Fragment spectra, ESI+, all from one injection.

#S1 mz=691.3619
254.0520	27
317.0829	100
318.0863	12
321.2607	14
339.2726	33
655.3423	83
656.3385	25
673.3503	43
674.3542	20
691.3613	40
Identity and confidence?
Losses from the precursor: H2O to 673.3503, 2 H2O to 655.3423. Candidate ion formulas, none certain: C39H51N2O9+, score 0.21. Retention time: 276 s.

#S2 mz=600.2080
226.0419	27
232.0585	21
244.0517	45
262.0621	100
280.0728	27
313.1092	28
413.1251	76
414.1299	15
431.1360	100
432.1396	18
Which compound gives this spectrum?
Candidate ion formulas, none certain: C30H34NO12+, score 0.22. Retention time: 177 s.

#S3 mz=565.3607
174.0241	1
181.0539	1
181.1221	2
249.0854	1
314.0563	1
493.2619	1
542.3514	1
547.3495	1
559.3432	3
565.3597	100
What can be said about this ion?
Losses from the precursor: H2O to 547.3495. Retention time: 274 s.

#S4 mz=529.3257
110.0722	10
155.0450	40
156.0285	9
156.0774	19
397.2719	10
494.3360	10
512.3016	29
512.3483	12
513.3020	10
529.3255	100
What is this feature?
C28H46N2NaO6+; most likely C28H46N2O6 as [M+Na]+. No structure assigned. Class: Steroids and steroid derivatives. Confidence 0.72. Retention time: 294 s.
Peaks: m/z 512.3016 C28H43NNaO6+ (NH3 lost) | m/z 529.3255 C28H46N2NaO6+ (precursor)

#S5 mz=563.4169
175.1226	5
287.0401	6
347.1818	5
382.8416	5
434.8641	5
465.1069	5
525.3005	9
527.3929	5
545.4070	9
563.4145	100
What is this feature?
The ion is C31H55N4O5+. This scan alone may not settle the call. Retention time: 282 s.

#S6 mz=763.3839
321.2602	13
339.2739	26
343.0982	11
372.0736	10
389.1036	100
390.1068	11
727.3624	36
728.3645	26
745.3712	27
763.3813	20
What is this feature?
Losses from the precursor: H2O to 745.3712, 2 H2O to 727.3624. Retention time: 305 s.

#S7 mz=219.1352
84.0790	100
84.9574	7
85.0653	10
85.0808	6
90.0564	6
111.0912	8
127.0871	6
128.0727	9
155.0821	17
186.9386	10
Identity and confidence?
C9H19N2O4+; most likely C9H18N2O4 as [M+H]+. No structure assigned. Retention time: 110 s.

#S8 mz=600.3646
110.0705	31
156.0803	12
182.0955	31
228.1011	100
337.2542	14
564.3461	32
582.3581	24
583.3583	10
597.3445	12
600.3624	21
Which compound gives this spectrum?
Losses from the precursor: H2O to 582.3581, 2 H2O to 564.3461. Retention time: 334 s.

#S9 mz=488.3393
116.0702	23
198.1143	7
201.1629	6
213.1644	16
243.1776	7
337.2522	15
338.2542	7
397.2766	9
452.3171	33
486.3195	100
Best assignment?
The ion is C29H46NO5+. Retention time: 333 s.

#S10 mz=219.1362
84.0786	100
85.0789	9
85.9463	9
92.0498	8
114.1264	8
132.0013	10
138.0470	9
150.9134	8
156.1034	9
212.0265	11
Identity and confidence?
The ion is C9H19N2O4+. This scan alone may not settle the call. Retention time: 96 s.

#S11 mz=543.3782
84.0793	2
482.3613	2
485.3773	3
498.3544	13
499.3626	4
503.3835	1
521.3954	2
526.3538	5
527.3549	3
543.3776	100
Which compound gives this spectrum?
[M+Na]+ of C30H52N2O5; probably Lys-CDCA, CC(CCC(=O)NC(CCCCN)C(=O)O)C1CCC2C3C(O)CC4CC(O)CCC4(C)C3CCC12C or a near isomer. Confidence 0.80. Retention time: 271 s.
Possible structures for C30H52N2O5 [M+Na]+ (probability): CC(CCC(=O)NCCCCC(N)C(=O)O)C1CCC2C3CCC4CC(O)CCC4(C)C3CC(O)C12C, p=0.21 | Lys-CDCA, CC(CCC(=O)NC(CCCCN)C(=O)O)C1CCC2C3C(O)CC4CC(O)CCC4(C)C3CCC12C, p=0.17 | Lys-DCA, CC(CCC(=O)NC(CCCCN)C(=O)O)C1CCC2C3CCC4CC(O)CCC4(C)C3CC(O)C12C, p=0.11 | none of these, p=0.51
Peaks: m/z 482.3613 C29H49NNaO3+ (CH3NO2 lost) | m/z 498.3544 C29H49NNaO4+ (CH3NO lost) | m/z 526.3538 C30H49NNaO5+ (NH3 lost) | m/z 527.3549 C29H48N2NaO5+ (CH4 lost) | m/z 543.3776 C30H52N2NaO5+ (precursor)

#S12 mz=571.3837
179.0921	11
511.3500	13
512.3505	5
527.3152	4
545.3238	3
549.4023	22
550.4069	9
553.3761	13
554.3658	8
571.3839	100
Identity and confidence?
The ion is C30H52N4NaO5+. Confidence 0.99. Retention time: 263 s.
Peaks: m/z 511.3500 C29H48N2NaO4+ (CH4N2O lost) | m/z 553.3761 C30H50N4NaO4+ (H2O lost) | m/z 554.3658 C30H49N3NaO5+ (NH3 lost) | m/z 571.3839 C30H52N4NaO5+ (precursor)

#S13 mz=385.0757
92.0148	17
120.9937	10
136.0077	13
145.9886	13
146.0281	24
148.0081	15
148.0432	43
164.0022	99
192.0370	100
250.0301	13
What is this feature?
[M+H]+ of C12H20N2O8S2; best candidate, uncertain: CCOC(=O)NC(CSSCC(NC(=O)OCC)C(=O)O)C(=O)O. Class: Carboxylic acids and derivatives. This scan alone may not settle the call. Confidence 0.68. Retention time: 196 s.
Possible structures for C12H20N2O8S2 [M+H]+ (probability): CCOC(=O)NC(CSSCC(NC(=O)OCC)C(=O)O)C(=O)O, p=0.68 | none of these, p=0.32
Peaks: m/z 136.0077 C3H6NO3S+ | m/z 146.0281 C5H8NO2S+ | m/z 148.0081 C4H6NO3S+ | m/z 148.0432 C5H10NO2S+ | m/z 164.0022 C4H6NO4S+

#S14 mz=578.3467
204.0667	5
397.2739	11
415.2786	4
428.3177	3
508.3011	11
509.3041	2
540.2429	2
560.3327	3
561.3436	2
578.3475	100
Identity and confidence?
Best ion formula, uncertain: C33H49NNaO6+. Class: Steroids and steroid derivatives. Confidence 0.80. Retention time: 339 s.
Possible structures for C33H49NO6 [M+Na]+ (probability): Tyr-CDCA, CC(CCC(=O)NC(Cc1ccc(O)cc1)C(=O)O)C1CCC2C3C(O)CC4CC(O)CCC4(C)C3CCC12C, p=0.07 | CC(CCC(=O)NC(Cc1ccc(O)cc1)C(=O)O)C1CCC2C3C(O)CC4CCCCC4(C)C3CC(O)C12C (in silico), p=0.05 | CC(CCC(=O)NC(Cc1cccc(O)c1)C(=O)O)C1CCC2C3C(O)CC4CC(O)CCC4(C)C3CCC12C (in silico), p=0.03 | none of these, p=0.85
Peaks: m/z 508.3011 C29H43NNaO5+ (C4H6O lost) | m/z 560.3327 C33H47NNaO5+ (H2O lost) | m/z 578.3475 C33H49NNaO6+ (precursor)

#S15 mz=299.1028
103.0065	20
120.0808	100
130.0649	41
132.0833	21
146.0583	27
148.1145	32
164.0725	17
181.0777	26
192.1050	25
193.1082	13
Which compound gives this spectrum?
No confident match or formula. Retention time: 234 s.

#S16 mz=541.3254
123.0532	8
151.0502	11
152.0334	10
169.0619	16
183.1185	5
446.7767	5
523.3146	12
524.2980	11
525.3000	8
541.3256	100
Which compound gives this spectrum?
Best ion formula, uncertain: C29H46N2NaO6+. Confidence 0.85. Retention time: 288 s.
Peaks: m/z 123.0532 C4H8N2NaO+ | m/z 183.1185 C14H15+ | m/z 523.3146 C29H44N2NaO5+ (H2O lost) | m/z 524.2980 C29H43NNaO6+ (NH3 lost) | m/z 525.3000 C28H42N2NaO6+ (CH4 lost) | m/z 541.3256 C29H46N2NaO6+ (precursor)

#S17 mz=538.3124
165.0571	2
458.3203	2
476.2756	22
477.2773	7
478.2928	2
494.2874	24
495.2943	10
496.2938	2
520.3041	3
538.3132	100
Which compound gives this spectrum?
Losses from the precursor: H2O to 520.3041. Candidate ion formulas, none certain: C27H44N3O8+, score 0.15. Retention time: 322 s.

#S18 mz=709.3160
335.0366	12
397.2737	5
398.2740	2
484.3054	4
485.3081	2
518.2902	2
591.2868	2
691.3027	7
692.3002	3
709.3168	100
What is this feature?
Losses from the precursor: H2O to 691.3027. Candidate ion formulas, none certain: C32H50N2NaO14+, score 0.39. Retention time: 346 s.

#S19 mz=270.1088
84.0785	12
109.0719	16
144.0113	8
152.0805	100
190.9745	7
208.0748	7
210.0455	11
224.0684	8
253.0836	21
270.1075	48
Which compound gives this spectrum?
C9H17N3NaO5+; most likely C9H17N3O5 as [M+Na]+. No structure assigned. Class: Carboxylic acids and derivatives. This scan alone may not settle the call. Confidence 0.83. Retention time: 148 s.
Possible structures for C9H17N3O5 [M+Na]+ (probability): CC(O)C(=O)NC(CCCNC(N)=O)C(=O)O (in silico), p=0.11 | none of these, p=0.89
Peaks: m/z 152.0805 C5H11N3NaO+ (C4H6O4 lost) | m/z 253.0836 C9H14N2NaO5+ (NH3 lost) | m/z 270.1075 C9H17N3NaO5+ (precursor)

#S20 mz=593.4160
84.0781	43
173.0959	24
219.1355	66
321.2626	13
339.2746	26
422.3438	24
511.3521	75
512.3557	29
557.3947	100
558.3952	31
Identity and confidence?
Best ion formula, uncertain: C33H57N2O7+. Confidence 0.54. Retention time: 350 s.
Peaks: m/z 173.0959 C12H13O+ | m/z 219.1355 C9H19N2O4+ | m/z 511.3521 C31H47N2O4+ (C2H10O3 lost) | m/z 557.3947 C33H53N2O5+ (2 H2O lost)

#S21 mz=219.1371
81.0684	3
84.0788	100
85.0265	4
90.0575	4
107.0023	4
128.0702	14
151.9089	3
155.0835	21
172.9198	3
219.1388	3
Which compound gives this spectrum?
Best ion formula, uncertain: C9H19N2O4+. This scan alone may not settle the call. Retention time: 112 s.

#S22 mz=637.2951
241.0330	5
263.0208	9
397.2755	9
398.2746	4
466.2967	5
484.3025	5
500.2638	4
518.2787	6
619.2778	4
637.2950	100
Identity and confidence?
C30H50N2NaO7S2+; most likely C30H50N2O7S2 as [M+Na]+. No structure assigned. This ion alone may not settle the call. Confidence 0.83. Retention time: 276 s.

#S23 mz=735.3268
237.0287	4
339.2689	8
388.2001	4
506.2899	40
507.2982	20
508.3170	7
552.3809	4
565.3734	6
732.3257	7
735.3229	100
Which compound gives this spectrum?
Unassigned. Retention time: 279 s.

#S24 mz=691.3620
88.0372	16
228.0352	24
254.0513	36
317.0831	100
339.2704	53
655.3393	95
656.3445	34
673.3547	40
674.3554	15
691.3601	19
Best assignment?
Losses from the precursor: H2O to 673.3547, 2 H2O to 655.3393. Retention time: 275 s.

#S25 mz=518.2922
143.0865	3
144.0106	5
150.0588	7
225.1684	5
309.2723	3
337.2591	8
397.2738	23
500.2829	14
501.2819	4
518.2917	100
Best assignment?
[M+Na]+ of C27H45NO5S; a weak lead is Cys-DCA, CC(CCC(=O)NC(CS)C(=O)O)C1CCC2C3CCC4CC(O)CCC4(C)C3CC(O)C12C or something close to it. Class: Steroids and steroid derivatives. Confidence 0.60. Retention time: 350 s.
Possible structures for C27H45NO5S [M+Na]+ (probability): Cys-DCA, CC(CCC(=O)NC(CS)C(=O)O)C1CCC2C3CCC4CC(O)CCC4(C)C3CC(O)C12C, p=0.20 | Cys-UDCA, CC(CCC(=O)NC(CS)C(=O)O)C1CCC2C3C(O)CC4CC(O)CCC4(C)C3CCC12C, p=0.05 | none of these, p=0.75
Peaks: m/z 143.0865 C11H11+ | m/z 150.0588 C5H12NO2S+ | m/z 500.2829 C27H43NNaO4S+ (H2O lost) | m/z 518.2917 C27H45NNaO5S+ (precursor)

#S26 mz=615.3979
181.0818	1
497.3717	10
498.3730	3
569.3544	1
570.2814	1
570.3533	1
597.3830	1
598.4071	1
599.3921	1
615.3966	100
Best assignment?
Best ion formula, uncertain: C33H56N2NaO7+. Confidence 0.58. Retention time: 351 s.
Peaks: m/z 181.0818 C5H13N2O5+ | m/z 569.3544 C31H50N2NaO6+ (C2H6O lost) | m/z 615.3966 C33H56N2NaO7+ (precursor)

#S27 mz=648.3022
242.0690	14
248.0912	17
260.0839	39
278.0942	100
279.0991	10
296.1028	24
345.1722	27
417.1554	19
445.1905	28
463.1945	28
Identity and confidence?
Candidate ion formulas, none certain: C33H46NO12+, score 0.11. Retention time: 220 s.

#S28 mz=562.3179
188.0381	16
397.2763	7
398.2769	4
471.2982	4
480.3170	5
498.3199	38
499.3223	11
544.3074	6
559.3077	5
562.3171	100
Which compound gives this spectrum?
Best ion formula, uncertain: C29H49NNaO6S+. Class: Steroids and steroid derivatives. Confidence 0.84. Retention time: 301 s.
Possible structures for C29H49NO6S [M+Na]+ (probability): CC(CCC(=O)N1CCCC(S(=O)(=O)O)C1)C1CCC2C3CCC4CC(O)CCC4(C)C3CC(O)C12C, p=0.04 | CC(CCC(=O)N1CCC(S(=O)(=O)O)CC1)C1CCC2C3CCC4CC(O)CCC4(C)C3CC(O)C12C, p=0.04 | CC(CCC(=O)NC(CCS(C)=O)C(=O)O)C1CCC2C3C(O)CC4CC(O)CCC4(C)C3CCC12C (in silico), p=0.03 | none of these, p=0.89
Peaks: m/z 544.3074 C29H47NNaO5S+ (H2O lost) | m/z 562.3171 C29H49NNaO6S+ (precursor)

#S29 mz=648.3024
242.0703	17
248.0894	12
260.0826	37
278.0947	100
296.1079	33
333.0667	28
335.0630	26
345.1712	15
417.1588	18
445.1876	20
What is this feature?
Candidate ion formulas, none certain: C33H46NO12+, score 0.23. Retention time: 225 s.

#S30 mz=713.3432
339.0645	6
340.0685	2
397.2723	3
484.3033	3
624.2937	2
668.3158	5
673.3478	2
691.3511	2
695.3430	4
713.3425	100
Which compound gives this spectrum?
No confident match or formula. Retention time: 278 s.

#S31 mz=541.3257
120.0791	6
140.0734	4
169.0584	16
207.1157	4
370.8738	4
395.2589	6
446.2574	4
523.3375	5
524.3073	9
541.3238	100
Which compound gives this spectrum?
Best ion formula, uncertain: C29H46N2NaO6+. This scan alone may not settle the call. Confidence 0.83. Retention time: 287 s.
Peaks: m/z 120.0791 C6H11NNa+ | m/z 169.0584 C5H10N2NaO3+ | m/z 524.3073 C29H43NNaO6+ (NH3 lost) | m/z 541.3238 C29H46N2NaO6+ (precursor)

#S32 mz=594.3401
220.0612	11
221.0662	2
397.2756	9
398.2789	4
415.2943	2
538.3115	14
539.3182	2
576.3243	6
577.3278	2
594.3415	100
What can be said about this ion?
Best ion formula, uncertain: C33H49NNaO7+. Confidence 0.54. Retention time: 324 s.
Peaks: m/z 538.3115 C30H45NNaO6+ (C3H4O lost) | m/z 594.3415 C33H49NNaO7+ (precursor)

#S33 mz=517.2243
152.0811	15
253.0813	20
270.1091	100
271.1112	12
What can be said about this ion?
Best ion formula, uncertain: C18H34N6NaO10+. Class: Carboxylic acids and derivatives. Confidence 0.87. Retention time: 149 s.

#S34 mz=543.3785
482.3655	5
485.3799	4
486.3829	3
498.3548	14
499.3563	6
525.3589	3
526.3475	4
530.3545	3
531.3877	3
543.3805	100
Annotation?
[M+Na]+ of C30H52N2O5; a weak lead is CC(CCC(=O)NCCCCC(N)C(=O)O)C1CCC2C3CCC4CC(O)CCC4(C)C3CC(O)C12C or something close to it. Class: Steroids and steroid derivatives. Confidence 0.59. Retention time: 271 s.
Possible structures for C30H52N2O5 [M+Na]+ (probability): CC(CCC(=O)NCCCCC(N)C(=O)O)C1CCC2C3CCC4CC(O)CCC4(C)C3CC(O)C12C, p=0.15 | Lys-DCA, CC(CCC(=O)NC(CCCCN)C(=O)O)C1CCC2C3CCC4CC(O)CCC4(C)C3CC(O)C12C, p=0.07 | Lys-CDCA, CC(CCC(=O)NC(CCCCN)C(=O)O)C1CCC2C3C(O)CC4CC(O)CCC4(C)C3CCC12C, p=0.04 | none of these, p=0.74
Peaks: m/z 482.3655 C29H49NNaO3+ (CH3NO2 lost) | m/z 498.3548 C29H49NNaO4+ (CH3NO lost) | m/z 526.3475 C30H49NNaO5+ (NH3 lost) | m/z 543.3805 C30H52N2NaO5+ (precursor)

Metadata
Acquired on: maXis
Study design: Synthetic mixtures of conjugated bile acids were made by coupling bile acids with amino acids and analysed by LC-MS/MS to build reference spectra. These standards support reverse metabolomics searches of public data. There are no biological groups to compare.
Run details: method: maXis Q-ToF LC-MS/MS; material: synthetic conjugated bile acid mixture (bile acids CA, CDCA, DCA, HDCA, UDCA, muricholic acids with amino acids); run type: standard
Dataset: Synthetic Conjugated Bile Acid Mixtures qtof
